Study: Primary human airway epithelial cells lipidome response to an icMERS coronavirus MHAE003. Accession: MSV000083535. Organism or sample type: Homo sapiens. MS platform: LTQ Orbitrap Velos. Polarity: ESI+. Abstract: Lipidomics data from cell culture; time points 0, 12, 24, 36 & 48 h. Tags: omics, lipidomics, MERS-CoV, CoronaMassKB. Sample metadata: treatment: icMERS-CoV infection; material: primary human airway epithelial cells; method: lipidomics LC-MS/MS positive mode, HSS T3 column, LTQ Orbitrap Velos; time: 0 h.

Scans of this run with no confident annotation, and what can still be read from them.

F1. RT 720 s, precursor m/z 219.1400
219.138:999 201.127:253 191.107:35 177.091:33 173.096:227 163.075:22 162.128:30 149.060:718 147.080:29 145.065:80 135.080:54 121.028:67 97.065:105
Likely formula C14H18O2 ([M+H]+, ion C14H19O2+). Estimated probability 0.75.
Assigned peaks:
97.065: C6H9O+
121.028: C7H5O2+ loss of C7H14
135.080: C9H11O+ loss of C5H8O
145.065: C10H9O+ loss of C4H10O
147.080: C10H11O+ loss of C4H8O
149.060: C9H9O2+ loss of C5H10
173.096: C12H13O+ loss of C2H6O
177.091: C11H13O2+ loss of C3H6
191.107: C12H15O2+ loss of C2H4
201.127: C14H17O+ loss of H2O
219.138: C14H19O2+ (precursor)

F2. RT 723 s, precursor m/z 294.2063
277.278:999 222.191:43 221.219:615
The ion is C17H28NO3+. This scan alone may not settle the call. Some main peaks are unassigned, so the spectrum may be mixed.

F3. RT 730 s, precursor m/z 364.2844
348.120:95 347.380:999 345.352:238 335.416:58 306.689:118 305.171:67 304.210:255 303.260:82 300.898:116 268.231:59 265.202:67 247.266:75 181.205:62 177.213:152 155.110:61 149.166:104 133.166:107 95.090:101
Ion formula probably C22H38NO3+. This scan alone may not settle the call. Some main peaks are unassigned, so the spectrum may be mixed.

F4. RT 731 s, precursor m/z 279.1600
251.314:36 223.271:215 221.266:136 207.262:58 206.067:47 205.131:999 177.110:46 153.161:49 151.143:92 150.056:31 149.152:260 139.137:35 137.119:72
The ion is C16H23O4+. This scan alone may not settle the call. Some main peaks are unassigned, so the spectrum may be mixed.

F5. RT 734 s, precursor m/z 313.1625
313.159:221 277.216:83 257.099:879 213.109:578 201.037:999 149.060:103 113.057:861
Likely formula C14H26O6 ([M+Na]+, ion C14H26NaO6+). Estimated probability 0.74.
Assigned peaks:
113.057: C4H10NaO2+
149.060: C9H9O2+
201.037: C6H10NaO6+
213.109: C9H18NaO4+
257.099: C10H18NaO6+ loss of C4H8
313.159: C14H26NaO6+ (precursor)
Chance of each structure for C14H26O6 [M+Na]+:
CC(C)(C)OC(=O)OCCCCOC(=O)OC(C)(C)C (in silico), p=0.14
not listed, p=0.86

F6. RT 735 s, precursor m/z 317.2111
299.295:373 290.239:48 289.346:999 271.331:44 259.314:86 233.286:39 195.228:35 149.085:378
The ion is C20H29O3+. This scan alone may not settle the call. Some main peaks are unassigned, so the spectrum may be mixed.

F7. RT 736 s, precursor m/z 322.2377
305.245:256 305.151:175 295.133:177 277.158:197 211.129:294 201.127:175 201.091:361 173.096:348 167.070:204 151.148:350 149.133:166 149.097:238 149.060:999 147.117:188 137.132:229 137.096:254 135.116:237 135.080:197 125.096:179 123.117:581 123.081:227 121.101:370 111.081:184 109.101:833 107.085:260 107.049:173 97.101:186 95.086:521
Ion formula probably C19H32NO3+. This scan alone may not settle the call. Estimated probability 0.77.
Assigned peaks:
95.086: C7H11+
97.101: C7H13+
107.049: C7H7O+
107.085: C8H11+
109.101: C8H13+
111.081: C7H11O+
121.101: C9H13+
123.081: C8H11O+
123.117: C9H15+
125.096: C8H13O+
135.080: C9H11O+
135.116: C10H15+
137.096: C9H13O+
137.132: C10H17+
147.117: C11H15+
149.060: C9H9O2+
149.097: C10H13O+
149.133: C11H17+
151.148: C11H19+
167.070: C9H11O3+
173.096: C12H13O+

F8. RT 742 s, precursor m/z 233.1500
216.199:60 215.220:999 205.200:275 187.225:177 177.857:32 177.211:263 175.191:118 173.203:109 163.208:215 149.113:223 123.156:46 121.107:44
Ion formula probably C13H22NaO2+. This ion alone may not settle the call. Some main peaks are unassigned, so the spectrum may be mixed.

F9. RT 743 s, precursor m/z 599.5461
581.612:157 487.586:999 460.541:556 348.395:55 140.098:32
Reads as inorganic or metal-containing ion. Estimated probability 0.65.

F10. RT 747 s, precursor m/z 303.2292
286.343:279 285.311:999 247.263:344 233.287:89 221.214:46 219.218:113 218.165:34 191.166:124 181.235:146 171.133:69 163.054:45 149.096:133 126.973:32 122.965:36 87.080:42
The ion is C18H32NaO2+. This ion alone may not settle the call.

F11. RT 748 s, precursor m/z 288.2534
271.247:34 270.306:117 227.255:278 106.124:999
Ion formula probably C16H34NO3+. Some main peaks are unassigned, so the spectrum may be mixed.

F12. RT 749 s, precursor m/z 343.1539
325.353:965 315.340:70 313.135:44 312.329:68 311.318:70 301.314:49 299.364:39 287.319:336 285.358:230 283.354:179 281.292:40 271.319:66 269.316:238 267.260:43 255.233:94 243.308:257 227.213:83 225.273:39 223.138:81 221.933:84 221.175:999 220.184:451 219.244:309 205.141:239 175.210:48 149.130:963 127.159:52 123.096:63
Ion formula probably C20H23O5+. This scan alone may not settle the call. Some main peaks are unassigned, so the spectrum may be mixed.

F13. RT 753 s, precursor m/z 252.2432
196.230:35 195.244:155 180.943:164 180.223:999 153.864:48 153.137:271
Ion formula probably C15H30N3+. This scan alone may not settle the call. Some main peaks are unassigned, so the spectrum may be mixed.

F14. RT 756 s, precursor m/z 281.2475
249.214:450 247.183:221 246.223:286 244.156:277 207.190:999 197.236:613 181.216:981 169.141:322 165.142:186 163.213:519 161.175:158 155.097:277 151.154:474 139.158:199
The ion is C18H33O2+. This scan alone may not settle the call. Some main peaks are unassigned, so the spectrum may be mixed.

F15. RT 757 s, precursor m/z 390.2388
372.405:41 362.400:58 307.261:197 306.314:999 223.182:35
Ion formula probably C21H32N3O4+. This scan alone may not settle the call. Some main peaks are unassigned, so the spectrum may be mixed.

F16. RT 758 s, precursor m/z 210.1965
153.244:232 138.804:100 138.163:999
The ion is C12H24N3+. This scan alone may not settle the call. Some main peaks are unassigned, so the spectrum may be mixed.

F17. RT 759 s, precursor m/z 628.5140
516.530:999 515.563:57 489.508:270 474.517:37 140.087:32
Reads as inorganic or metal-containing ion. Estimated probability 0.65.

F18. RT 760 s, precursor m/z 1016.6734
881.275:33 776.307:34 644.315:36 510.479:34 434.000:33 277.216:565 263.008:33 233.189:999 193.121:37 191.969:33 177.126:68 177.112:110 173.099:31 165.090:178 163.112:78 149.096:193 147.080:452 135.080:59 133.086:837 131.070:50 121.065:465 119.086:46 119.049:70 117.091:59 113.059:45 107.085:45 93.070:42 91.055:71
Likely formula C50H94O19 ([M+NH4]+, ion C50H98NO19+). Estimated probability 0.71.
Assigned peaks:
91.055: C7H7+
93.070: C7H9+
107.085: C8H11+
113.059: C6H9O2+
117.091: C6H13O2+
119.049: C8H7O+
119.086: C9H11+
121.065: C8H9O+
131.070: C6H11O3+
133.086: C6H13O3+
135.080: C9H11O+
147.080: C10H11O+
149.096: C10H13O+
163.112: C11H15O+
165.090: C10H13O2+
177.112: C8H17O4+
177.126: C12H17O+
233.189: C16H25O+
277.216: C18H29O2+
Chance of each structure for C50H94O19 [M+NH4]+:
CC(C)(C)CC(C)(C)c1ccc(OCCOCCOCCOCCOCCOCCOCCOCCOCCOCCOCCOCCOCCOCCOCCOCCOCCOCCO)cc1, p=0.30
CCCCCCCCc1ccc(OCCOCCOCCOCCOCCOCCOCCOCCOCCOCCOCCOCCOCCOCCOCCOCCOCCOCCO)cc1, p=0.28
not listed, p=0.42

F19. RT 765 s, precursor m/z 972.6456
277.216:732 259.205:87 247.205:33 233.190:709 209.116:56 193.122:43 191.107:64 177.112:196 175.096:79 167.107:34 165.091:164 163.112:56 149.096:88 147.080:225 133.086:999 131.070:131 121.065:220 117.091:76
Likely formula C48H90O18 ([M+NH4]+, ion C48H94NO18+). Estimated probability 0.71.
Assigned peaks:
117.091: C6H13O2+
121.065: C8H9O+
131.070: C6H11O3+
133.086: C6H13O3+
147.080: C10H11O+
149.096: C10H13O+
163.112: C11H15O+
165.091: C10H13O2+
175.096: C8H15O4+
177.112: C8H17O4+
191.107: C12H15O2+
193.122: C12H17O2+
209.116: C12H17O3+
233.190: C16H25O+
259.205: C18H27O+
277.216: C18H29O2+
Chance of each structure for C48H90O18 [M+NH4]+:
CC(C)(C)CC(C)(C)c1ccc(OCCOCCOCCOCCOCCOCCOCCOCCOCCOCCOCCOCCOCCOCCOCCOCCOCCO)cc1, p=0.20
CCCCCCCCc1ccc(OCCOCCOCCOCCOCCOCCOCCOCCOCCOCCOCCOCCOCCOCCOCCOCCOCCO)cc1, p=0.18
not listed, p=0.62
